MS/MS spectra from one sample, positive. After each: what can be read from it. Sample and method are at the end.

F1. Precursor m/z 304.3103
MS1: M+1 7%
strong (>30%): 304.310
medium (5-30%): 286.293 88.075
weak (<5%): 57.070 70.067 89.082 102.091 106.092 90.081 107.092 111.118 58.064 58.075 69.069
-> Low-mass fragments fit 88.075 C4H10NO+, 69.069 C5H9+, 58.064 C3H8N+, 57.070 C4H9+. Formula: undetermined. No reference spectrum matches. Elutes at 73 s.

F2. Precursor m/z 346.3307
strong (>30%): 346.331 [precursor] 284.294 [C18H38NO+ (loss of C2H6O2)]
medium (5-30%): 88.073 102.094 310.291 328.320 [C20H42NO2+ (loss of H2O)] 89.059 45.035
weak (<5%): 70.067 71.084 [C5H11+] 90.061 91.064 133.089 302.303 [C18H40NO2+ (loss of C2H4O)]
-> Composition C20H44NO3+; not identified further. A better scan would help confirm this. Elutes at 73 s.
Candidates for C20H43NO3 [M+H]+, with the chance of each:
2-[2-(2-hydroxyethoxy)ethyl-tetradecylamino]ethanol, CCCCCCCCCCCCCCN(CCO)CCOCCO: 0.48
something else: 0.52

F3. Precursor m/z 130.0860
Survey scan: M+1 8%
strong (>30%): 70.066 [C4H8N+ (loss of C2H4O2)]
weak (<5%): 77.037 43.055
-> Ion formula probably C6H12NO2+. Elutes at 75 s.
Candidates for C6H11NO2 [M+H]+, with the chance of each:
O=C(O)CC1CCCN1: 0.09
Methyl D-prolinate, COC(=O)C1CCCN1: 0.06
something else: 0.85

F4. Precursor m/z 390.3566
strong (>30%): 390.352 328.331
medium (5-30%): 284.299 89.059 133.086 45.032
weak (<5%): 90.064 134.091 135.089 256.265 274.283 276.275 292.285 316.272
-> Low-mass fragments fit 89.059 C4H9O2+, 45.032 C2H5O+. Possible markers: 89.059 (polyethylene glycol unit). Formula: undetermined. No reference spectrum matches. The spectrum may be mixed. Elutes at 76 s.

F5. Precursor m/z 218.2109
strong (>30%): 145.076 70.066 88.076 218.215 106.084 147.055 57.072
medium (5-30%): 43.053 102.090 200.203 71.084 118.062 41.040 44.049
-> Low-mass fragments fit 88.076 C4H10NO+, 71.084 C5H11+, 44.049 C2H6N+, 43.053 C3H7+. Formula: undetermined. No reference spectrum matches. Elutes at 76 s.

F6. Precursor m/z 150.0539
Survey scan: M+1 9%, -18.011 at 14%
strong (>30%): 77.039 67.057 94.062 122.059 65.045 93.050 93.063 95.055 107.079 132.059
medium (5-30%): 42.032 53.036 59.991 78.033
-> Composition C8H8NO2+; not identified further. Some main peaks are unassigned, so the spectrum may be mixed. Elutes at 81 s.

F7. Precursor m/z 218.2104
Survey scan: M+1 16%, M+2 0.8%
strong (>30%): 145.075 88.075 [C4H10NO+] 70.066 [C4H8N+] 218.211 [precursor] 43.053 [C3H7+] 57.070 [C4H9+]
medium (5-30%): 71.086 [C5H11+] 106.085 [C4H12NO2+] 102.090 [C5H12NO+] 147.048 200.203 41.039 [C3H5+] 44.048 [C2H6N+] 118.065
-> C12H28NO2+; most likely C12H27NO2 as [M+H]+. No structure assigned. Elutes at 81 s.
Candidates, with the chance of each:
2-[2-hydroxyethyl(octyl)amino]ethanol, CCCCCCCCN(CCO)CCO as [M+H]+: 0.48
Dodecanoic acid, CCCCCCCCCCCC(=O)O as [M+NH4]+: 0.07
something else: 0.45

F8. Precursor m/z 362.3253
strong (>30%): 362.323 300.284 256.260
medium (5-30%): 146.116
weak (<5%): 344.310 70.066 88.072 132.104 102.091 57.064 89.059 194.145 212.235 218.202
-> Composition C20H44NO4+; not identified further. A better scan would help confirm this. Elutes at 81 s.

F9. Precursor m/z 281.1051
strong (>30%): 123.081 [C8H11O+] 88.025 123.092 [C7H11N2+]
medium (5-30%): 122.070 [C6H8N3+] 59.991 [CH2NS+] 116.055 148.018 69.066 72.078 81.046 [C4H5N2+] 82.052 95.085 [C7H11+] 148.081 150.026
-> [M+H]+ of C12H16N4O2S; best candidate, uncertain: Cc1ncc(Cn2c(C)c(CCO)sc2=O)c(N)n1. A better scan would help confirm this. The spectrum may be mixed. Elutes at 81 s.
Candidates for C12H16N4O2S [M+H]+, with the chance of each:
Cc1ncc(Cn2c(C)c(CCO)sc2=O)c(N)n1: 0.53
something else: 0.47

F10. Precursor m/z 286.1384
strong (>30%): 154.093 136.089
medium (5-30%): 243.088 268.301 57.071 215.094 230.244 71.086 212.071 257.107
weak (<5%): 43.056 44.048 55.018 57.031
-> Low-mass fragments fit 71.086 C5H11+, 57.071 C4H9+. Formula: undetermined. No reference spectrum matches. The spectrum may be mixed. Elutes at 81 s.

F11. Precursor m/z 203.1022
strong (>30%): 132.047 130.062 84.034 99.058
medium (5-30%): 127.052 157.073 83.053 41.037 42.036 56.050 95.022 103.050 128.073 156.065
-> Low-mass fragments fit 56.050 C3H6N+, 41.037 C3H5+. Formula: undetermined. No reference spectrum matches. Elutes at 82 s.

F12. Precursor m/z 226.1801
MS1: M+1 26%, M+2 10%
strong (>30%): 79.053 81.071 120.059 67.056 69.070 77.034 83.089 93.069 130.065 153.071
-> Ion formula probably C13H24NO2+. A better scan would help confirm this. Elutes at 82 s.

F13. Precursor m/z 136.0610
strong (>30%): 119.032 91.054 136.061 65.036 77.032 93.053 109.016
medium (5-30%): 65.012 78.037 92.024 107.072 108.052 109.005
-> Ion formula probably C5H6N5+. Elutes at 83 s.

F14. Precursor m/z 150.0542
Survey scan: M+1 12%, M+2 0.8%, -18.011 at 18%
strong (>30%): 67.054 [C5H7+ (loss of C3HNO2)] 77.038 [C6H5+ (loss of C2H3NO2)] 94.064 [C6H8N+ (loss of C2O2)] 41.039 [C3H5+] 65.039 [C5H5+ (loss of C3H3NO2)] 79.057 122.055 122.064
medium (5-30%): 44.012 [CH2NO+] 53.035 61.008 65.047 66.044 78.032
-> [M+H-H2O]+ of C8H9NO3; a weak lead is Pyridoxal, Cc1ncc(CO)c(C=O)c1O or something close to it. Elutes at 83 s.
Candidates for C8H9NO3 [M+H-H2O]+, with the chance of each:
Pyridoxal, Cc1ncc(CO)c(C=O)c1O: 0.43
something else: 0.57

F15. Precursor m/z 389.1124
strong (>30%): 89.060 133.086 90.061 45.034 [C2H5O+]
medium (5-30%): 311.143 134.088 177.108 46.038 178.112 279.108 [C15H16N2NaO2+]
weak (<5%): 300.279 362.312 372.230 46.042
-> C17H22N2NaO5S+; most likely C17H22N2O5S as [M+Na]+. No structure assigned. Another ion of the same compound would help confirm this. The spectrum may be mixed. Elutes at 83 s.

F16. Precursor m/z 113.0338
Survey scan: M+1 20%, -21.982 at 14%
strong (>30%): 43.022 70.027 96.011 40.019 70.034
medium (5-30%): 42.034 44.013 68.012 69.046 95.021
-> Precursor loses CH3NO to 68.012. Low-mass fragments fit 68.012 C3H2NO+, 42.034 C2H4N+, 40.019 C2H2N+. Formula: undetermined. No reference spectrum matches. Elutes at 83 s.

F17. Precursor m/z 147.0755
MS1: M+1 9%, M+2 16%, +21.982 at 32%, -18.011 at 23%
strong (>30%): 88.039 [C3H6NO2+ (loss of C2H5NO)] 60.044 [C2H6NO+ (loss of C3H5NO2)] 70.033 43.019
medium (5-30%): 44.054 102.061 119.060 42.036 44.048 [C2H6N+] 65.040 85.033 87.053 102.031 59.012 [C2H3O2+ (loss of C3H8N2O)]
-> C5H11N2O3+; most likely C5H10N2O3 as [M+H]+. No structure assigned. Elutes at 84 s.

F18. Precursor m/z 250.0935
strong (>30%): 136.058 101.059 [C5H9O2+]
medium (5-30%): 72.041 88.072 218.204
-> C10H12N5O3+; most likely C10H11N5O3 as [M+H]+. No structure assigned. A better scan would help confirm this. The spectrum may be mixed. Elutes at 84 s.
Candidates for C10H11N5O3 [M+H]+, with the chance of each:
Nc1ncnc2c1ncn2C1OC(CO)C=C1O: 0.09
Nc1ncnc2c1ncn2C1C=C(O)C(CO)O1 (in silico): 0.05
Nc1ncnc2c1ncn2C1OC(CO)C2OC21: 0.03
something else: 0.83

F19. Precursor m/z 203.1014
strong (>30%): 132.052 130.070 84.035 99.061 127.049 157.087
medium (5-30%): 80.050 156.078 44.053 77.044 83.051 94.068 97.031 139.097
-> Formula: undetermined. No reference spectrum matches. Elutes at 85 s.

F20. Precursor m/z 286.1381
strong (>30%): 154.097 [C7H12N3O+]
medium (5-30%): 70.066 [C4H8N+] 136.085 [C7H10N3+] 71.088 84.055 [C3H6N3+] 85.026 109.066 [C7H9O+] 154.053 243.088 243.103 154.065 [C11H8N+]
weak (<5%): 55.017 57.065 62.057
-> Ion formula probably C12H20N3O5+. The call may need more than this one scan. The spectrum may be mixed. Elutes at 85 s.

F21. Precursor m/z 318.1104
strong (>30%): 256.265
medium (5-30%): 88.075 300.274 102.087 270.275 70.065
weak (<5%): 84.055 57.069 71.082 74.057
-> Low-mass fragments fit 88.075 C4H10NO+, 70.065 C4H8N+. Formula: undetermined. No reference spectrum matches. Elutes at 85 s.

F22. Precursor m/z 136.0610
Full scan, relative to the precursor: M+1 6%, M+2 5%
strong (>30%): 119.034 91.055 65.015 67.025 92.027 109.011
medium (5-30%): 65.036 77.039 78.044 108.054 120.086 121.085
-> Composition C5H6N5+; not identified further. A better scan would help confirm this. Some main peaks are unassigned, so the spectrum may be mixed. Elutes at 85 s.

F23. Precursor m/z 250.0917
strong (>30%): 136.061 [C5H6N5+]
medium (5-30%): 101.057 118.015 119.038
weak (<5%): 71.043 87.041 92.020 117.054 132.038 138.063 144.100 162.079 178.060 187.109
-> C10H12N5O3+; most likely C10H11N5O3 as [M+H]+. No structure assigned. A better scan would help confirm this. The spectrum may be mixed. Elutes at 85 s.
Candidates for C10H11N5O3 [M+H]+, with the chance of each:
Nc1ncnc2c1ncn2C1OC(CO)C=C1O: 0.09
Nc1ncnc2c1ncn2C1C=C(O)C(CO)O1 (in silico): 0.05
Nc1ncnc2c1ncn2C1OC(CO)C2OC21: 0.03
something else: 0.83

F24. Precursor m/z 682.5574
strong (>30%): 264.267 [C18H34N+] 502.497 [C34H64NO+] 504.506 502.478 [C30H64NO4+]
medium (5-30%): 252.270 [C17H34N+] 264.244 264.295 520.478
-> A weak lead: HexCer 34:1;O2, C40H77NO8, [M+H-H2O]+. Elutes at 86 s.

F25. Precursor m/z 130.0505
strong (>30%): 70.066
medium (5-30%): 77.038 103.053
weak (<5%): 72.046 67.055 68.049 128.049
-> Low-mass fragments fit 70.066 C4H8N+. Possible markers: 70.066 (proline immonium). Formula candidates: C5H8NO3+, score 0.19. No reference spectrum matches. Elutes at 86 s.

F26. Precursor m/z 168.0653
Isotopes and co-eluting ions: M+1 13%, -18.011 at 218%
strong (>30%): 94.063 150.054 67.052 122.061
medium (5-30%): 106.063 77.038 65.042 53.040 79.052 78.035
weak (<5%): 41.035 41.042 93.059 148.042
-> Composition C8H10NO3+; not identified further. A better scan would help confirm this. Elutes at 86 s.

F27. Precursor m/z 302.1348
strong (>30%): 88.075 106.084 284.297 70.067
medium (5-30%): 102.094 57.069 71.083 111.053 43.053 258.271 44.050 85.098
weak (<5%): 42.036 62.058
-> Low-mass fragments fit 88.075 C4H10NO+, 57.069 C4H9+, 44.050 C2H6N+, 43.053 C3H7+. Formula: undetermined. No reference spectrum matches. The spectrum may be mixed. Elutes at 86 s.

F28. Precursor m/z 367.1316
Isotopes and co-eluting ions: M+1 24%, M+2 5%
strong (>30%): 160.040 [C9H6NO2+] 217.064 114.040
medium (5-30%): 90.052 202.028 91.054 [C7H7+] 220.050 116.072 70.063 234.053 317.088 98.060 [C5H8NO+] 176.070 [C10H10NO2+] 72.083
-> [M+H]+ of C17H22N2O5S; a weak lead is COC(=O)C(NC(=O)Cc1ccccc1)C1NC(C(=O)O)C(C)(C)S1 or something close to it. Elutes at 86 s.
Candidates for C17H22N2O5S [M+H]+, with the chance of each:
COC(=O)C(NC(=O)Cc1ccccc1)C1NC(C(=O)O)C(C)(C)S1: 0.29
something else: 0.71

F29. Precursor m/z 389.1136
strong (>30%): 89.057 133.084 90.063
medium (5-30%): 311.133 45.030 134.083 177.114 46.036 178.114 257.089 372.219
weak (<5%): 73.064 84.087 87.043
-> Ion formula probably C17H22N2NaO5S+. Another ion of the same compound would help confirm this. The spectrum may be mixed. Elutes at 86 s.

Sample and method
Species: Homo sapiens
MS platform: ABI Sciex 6600 TripleTOF
Strain: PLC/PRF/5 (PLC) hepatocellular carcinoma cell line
Material: Cultured cells
Genotype: circLARP2 knockout
Sample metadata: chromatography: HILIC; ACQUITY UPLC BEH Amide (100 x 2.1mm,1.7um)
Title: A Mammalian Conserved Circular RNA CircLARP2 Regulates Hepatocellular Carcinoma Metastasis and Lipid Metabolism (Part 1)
